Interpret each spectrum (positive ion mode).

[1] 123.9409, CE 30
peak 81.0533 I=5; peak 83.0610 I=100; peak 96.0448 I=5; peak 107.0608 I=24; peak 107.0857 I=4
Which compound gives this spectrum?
No annotation. tR 22.9 min.

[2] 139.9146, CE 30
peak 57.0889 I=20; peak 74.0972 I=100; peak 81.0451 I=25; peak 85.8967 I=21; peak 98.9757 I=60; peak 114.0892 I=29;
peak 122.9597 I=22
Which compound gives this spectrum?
No annotation. tR 22.9 min.

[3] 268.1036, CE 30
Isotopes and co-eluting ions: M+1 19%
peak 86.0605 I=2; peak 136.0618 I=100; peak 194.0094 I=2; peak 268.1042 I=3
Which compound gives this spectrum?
Tentatively Adenosine, Nc1ncnc2c1ncn2C1OC(CO)C(O)C1O (C10H13N5O4, [M+H]+). Class: Purine nucleosides. tR 22.9 min.
Peak formulas, by exact mass: 136.0618: C5H6N5+ | 268.1042: C10H14N5O4+ precursor
Possible structures for C10H13N5O4 [M+H]+ (probability): Adenosine, Nc1ncnc2c1ncn2C1OC(CO)C(O)C1O (0.64) | other (0.36)

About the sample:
Source: Mus musculus
MS platform: Thermo Q Exactive HF-X Orbitrap
Method: HILIC positive mode
Genotype: hepatic Pptc7 knockout
Treatment: fasting 18 h
Material: Liver
Extract: acetonitrile/methanol/water 4/4/2
Dataset: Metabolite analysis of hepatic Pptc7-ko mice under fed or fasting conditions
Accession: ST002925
